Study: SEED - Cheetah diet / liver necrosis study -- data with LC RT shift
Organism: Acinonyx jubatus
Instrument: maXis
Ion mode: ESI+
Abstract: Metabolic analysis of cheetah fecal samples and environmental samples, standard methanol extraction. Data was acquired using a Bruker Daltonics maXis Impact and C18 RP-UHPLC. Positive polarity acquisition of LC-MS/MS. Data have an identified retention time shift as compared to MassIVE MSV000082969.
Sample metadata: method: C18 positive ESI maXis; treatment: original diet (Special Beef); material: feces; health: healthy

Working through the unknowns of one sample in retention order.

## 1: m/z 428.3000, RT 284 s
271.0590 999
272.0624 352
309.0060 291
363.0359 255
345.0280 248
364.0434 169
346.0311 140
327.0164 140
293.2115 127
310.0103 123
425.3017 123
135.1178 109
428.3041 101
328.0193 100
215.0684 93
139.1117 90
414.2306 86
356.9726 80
Tentative composition C23H42NO6+. This scan alone may not settle the call. Much of the strong signal is not assigned to this ion.

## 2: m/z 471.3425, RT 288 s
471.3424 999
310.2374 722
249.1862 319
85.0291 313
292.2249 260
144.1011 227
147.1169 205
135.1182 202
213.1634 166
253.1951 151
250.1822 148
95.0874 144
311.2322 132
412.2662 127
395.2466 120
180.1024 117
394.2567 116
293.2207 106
Tentative composition C25H47N2O6+. (p = 0.65)

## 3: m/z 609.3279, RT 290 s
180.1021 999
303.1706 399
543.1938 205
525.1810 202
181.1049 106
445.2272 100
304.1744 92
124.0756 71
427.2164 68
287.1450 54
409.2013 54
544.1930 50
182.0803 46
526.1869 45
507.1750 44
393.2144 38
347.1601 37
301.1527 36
Fragment formulas: 303.1706 C17H23N2O3+, 180.1021 C10H14NO2+. Likely formula C33H44N4O7 ([M+H]+, ion C33H45N4O7+). Likely class: Tetrapyrroles and derivatives. (p = 0.90).
Chance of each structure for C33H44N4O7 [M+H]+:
  CCC1=C(C)C(Cc2[nH]c(Cc3[nH]c(CC4NC(=O)C(C)=C4CCO)c(C)c3CCC(=O)O)c(CCC(=O)O)c2C)NC1=O: 0.23
  CC=C1C(=O)NC(Cc2[nH]c(Cc3[nH]c(=CC4NC(=O)C(C)C4CC)c(=CO)c3CCC(=O)O)c(CCC(=O)O)c2C)C1C: 0.06
  CCC1C(=O)NC(Cc2[nH]c(Cc3[nH]c(C=C4NC(=O)C(C)C4CC)c(C)c3CCC(=O)O)c(CCC(=O)O)c2C)C1=CO: 0.05
  not listed: 0.66

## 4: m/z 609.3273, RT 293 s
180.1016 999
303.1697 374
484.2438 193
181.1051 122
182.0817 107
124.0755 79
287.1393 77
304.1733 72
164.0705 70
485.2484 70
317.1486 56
Likely formula C33H44N4O7 ([M+H]+, ion C33H45N4O7+). Likely class: Tetrapyrroles and derivatives. (p = 0.86).
Chance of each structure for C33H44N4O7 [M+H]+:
  CCC1=C(C)C(Cc2[nH]c(Cc3[nH]c(CC4NC(=O)C(C)=C4CCO)c(C)c3CCC(=O)O)c(CCC(=O)O)c2C)NC1=O: 0.30
  CC=C1C(=O)NC(Cc2[nH]c(Cc3[nH]c(=CC4NC(=O)C(C)C4CC)c(=CO)c3CCC(=O)O)c(CCC(=O)O)c2C)C1C: 0.04
  CCC1C(=O)NC(Cc2[nH]c(Cc3[nH]c(C=C4NC(=O)C(C)C4CC)c(C)c3CCC(=O)O)c(CCC(=O)O)c2C)C1=CO: 0.04
  not listed: 0.62

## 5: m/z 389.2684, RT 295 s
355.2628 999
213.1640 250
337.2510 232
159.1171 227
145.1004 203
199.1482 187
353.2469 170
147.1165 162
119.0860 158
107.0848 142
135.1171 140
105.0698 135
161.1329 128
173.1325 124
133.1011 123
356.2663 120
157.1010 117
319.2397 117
Fragment formulas: 213.1640 C16H21+, 159.1171 C12H15+. Composition C24H37O4+; not identified further. Likely class: Steroids and steroid derivatives. (p = 1.00)

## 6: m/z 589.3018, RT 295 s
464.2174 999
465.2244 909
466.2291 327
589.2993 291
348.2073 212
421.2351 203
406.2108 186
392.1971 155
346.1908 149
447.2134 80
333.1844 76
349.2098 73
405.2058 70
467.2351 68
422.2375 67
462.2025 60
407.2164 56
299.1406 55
Assigned ions: 464.2174 C26H30N3O5+, 348.2073 C22H26N3O+. Likely formula C33H40N4O6 ([M+H]+, ion C33H41N4O6+). Likely class: Tetrapyrroles and derivatives. (p = 0.87).
Chance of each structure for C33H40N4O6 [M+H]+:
  CC=C1C(=CC2=NC(=Cc3[nH]c(CC4NC(=O)C(CC)=C4C)c(C)c3CCC(=O)O)C(CCC(=O)O)=C2C)NC(=O)C1C (in silico): 0.13
  not listed: 0.87

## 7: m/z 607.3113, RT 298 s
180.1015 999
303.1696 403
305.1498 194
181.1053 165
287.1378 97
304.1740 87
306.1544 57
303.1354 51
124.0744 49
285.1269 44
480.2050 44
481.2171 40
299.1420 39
Main product ions: 305.1498 C16H21N2O4+, 303.1696 C17H23N2O3+, 180.1015 C10H14NO2+. Tentative composition C33H43N4O7+. Likely class: Tetrapyrroles and derivatives. (p = 0.82)

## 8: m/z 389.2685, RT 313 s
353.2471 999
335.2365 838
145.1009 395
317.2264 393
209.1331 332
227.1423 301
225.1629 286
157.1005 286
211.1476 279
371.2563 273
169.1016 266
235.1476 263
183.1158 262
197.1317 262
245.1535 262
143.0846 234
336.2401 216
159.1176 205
Assigned ions: 353.2471 C24H33O2+, 335.2365 C24H31O+, 145.1009 C11H13+. [M+H-H2O]+ of C24H38O5, probably 7-Ketodeoxycholic acid, CC(CCC(=O)O)C1CCC2C3C(=O)CC4CC(O)CCC4(C)C3CC(O)C12C. Likely class: Steroids and steroid derivatives. (p = 0.74).
Chance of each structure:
  7-Ketodeoxycholic acid, CC(CCC(=O)O)C1CCC2C3C(=O)CC4CC(O)CCC4(C)C3CC(O)C12C as [M+H-H2O]+: 0.74
  9(11),(5beta)-Cholenic acid-3alpha-ol-12-one, CC(CCC(=O)O)C1CCC2C3CCC4CC(O)CCC4(C)C3=CC(=O)C12C as [M+H]+: 0.04
  not listed: 0.22

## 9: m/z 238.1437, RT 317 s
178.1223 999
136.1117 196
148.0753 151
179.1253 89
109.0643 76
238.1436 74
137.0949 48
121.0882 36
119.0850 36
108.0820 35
Likely formula C13H19NO3 ([M+H]+, ion C13H20NO3+). (p = 0.86)

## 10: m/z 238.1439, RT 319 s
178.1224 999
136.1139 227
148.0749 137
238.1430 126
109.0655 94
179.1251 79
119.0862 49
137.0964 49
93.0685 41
Main product ions: 178.1224 C11H16NO+, 148.0749 C9H10NO+, 137.0964 C9H13O+, 119.0862 C9H11+, 109.0655 C7H9O+. Likely formula C13H19NO3 ([M+H]+, ion C13H20NO3+). (p = 0.85)

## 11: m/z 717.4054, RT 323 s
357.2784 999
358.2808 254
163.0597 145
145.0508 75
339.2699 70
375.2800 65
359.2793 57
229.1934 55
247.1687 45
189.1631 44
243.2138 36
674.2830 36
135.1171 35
Assigned ions: 359.2793 C20H39O5+, 357.2784 C24H37O2+, 247.1687 C16H23O2+, 163.0597 C6H11O5+. Likely formula C36H60O14 ([M+H]+, ion C36H61O14+). Likely class: Steroids and steroid derivatives. (p = 0.81)

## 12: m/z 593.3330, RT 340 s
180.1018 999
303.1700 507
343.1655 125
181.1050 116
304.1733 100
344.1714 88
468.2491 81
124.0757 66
Peaks explained: 303.1700 C17H23N2O3+, 180.1018 C10H14NO2+. Tentatively Urobilinogen, CCC1=C(C)C(Cc2[nH]c(Cc3[nH]c(CC4NC(=O)C(C)=C4CC)c(C)c3CCC(=O)O)c(CCC(=O)O)c2C)NC1=O (C33H44N4O6, [M+H]+). Likely class: Tetrapyrroles and derivatives. (p = 0.69).
Chance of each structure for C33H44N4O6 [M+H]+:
  Urobilinogen, CCC1=C(C)C(Cc2[nH]c(Cc3[nH]c(CC4NC(=O)C(C)=C4CC)c(C)c3CCC(=O)O)c(CCC(=O)O)c2C)NC1=O: 0.69
  CCC1=C(C)C(Cc2[nH]c(Cc3[nH]c(CC4NC(=O)C(CC)=C4C)c(C)c3CCC(=O)O)c(CCC(=O)O)c2C)NC1=O: 0.06
  not listed: 0.25

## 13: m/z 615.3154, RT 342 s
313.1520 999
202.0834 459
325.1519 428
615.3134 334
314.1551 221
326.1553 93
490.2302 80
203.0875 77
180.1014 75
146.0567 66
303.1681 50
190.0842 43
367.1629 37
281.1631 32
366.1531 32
Fragments: 490.2302 C26H33N3NaO5+, 325.1519 C17H22N2NaO3+, 313.1520 C16H22N2NaO3+, 303.1681 C15H24N2NaO3+, 202.0834 C10H13NNaO2+, 180.1014 C10H14NO2+. [M+Na]+ of C33H44N4O6, probably Urobilinogen, CCC1=C(C)C(Cc2[nH]c(Cc3[nH]c(CC4NC(=O)C(C)=C4CC)c(C)c3CCC(=O)O)c(CCC(=O)O)c2C)NC1=O. Likely class: Tetrapyrroles and derivatives. (p = 0.71).
Chance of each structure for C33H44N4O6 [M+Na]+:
  Urobilinogen, CCC1=C(C)C(Cc2[nH]c(Cc3[nH]c(CC4NC(=O)C(C)=C4CC)c(C)c3CCC(=O)O)c(CCC(=O)O)c2C)NC1=O: 0.71
  CCC1=C(C)C(Cc2[nH]c(Cc3[nH]c(CC4NC(=O)C(CC)=C4C)c(C)c3CCC(=O)O)c(CCC(=O)O)c2C)NC1=O: 0.08
  not listed: 0.21

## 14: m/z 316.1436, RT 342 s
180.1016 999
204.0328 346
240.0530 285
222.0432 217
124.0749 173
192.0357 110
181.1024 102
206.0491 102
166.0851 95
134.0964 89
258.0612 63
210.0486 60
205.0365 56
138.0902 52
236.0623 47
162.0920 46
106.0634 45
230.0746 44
Reads as calcium adduct ion (CaC13H26NO5+). (p = 0.51)

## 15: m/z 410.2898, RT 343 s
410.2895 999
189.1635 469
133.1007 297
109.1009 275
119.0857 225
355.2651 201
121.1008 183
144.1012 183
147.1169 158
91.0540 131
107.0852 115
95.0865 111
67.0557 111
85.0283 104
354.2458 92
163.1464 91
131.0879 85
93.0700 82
Likely formula C23H39NO5 ([M+H]+, ion C23H40NO5+). Likely class: Fatty Acyls. This scan alone may not settle the call. (p = 0.88).
Chance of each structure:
  CCCCCc1oc(CCCCC(=O)OC(CC(=O)O)C[N+](C)(C)C)c(C)c1C as [M+H]+: 0.12
  CCCCCCc1ccc(CCCCCC(=O)OC(CC(=O)O)C[N+](C)(C)C)o1 as [M+H]+: 0.03
  CCCCc1oc(CCCCCC(=O)OC(CC(=O)[O-])C[N+](C)(C)C)c(C)c1C as [M+H]+ (in silico): 0.03
  CCCCCc1ccc(CCCCCCC(=O)OC(CC(=O)O)C[N+](C)(C)C)o1 as [M+H]+: 0.03
  not listed: 0.79
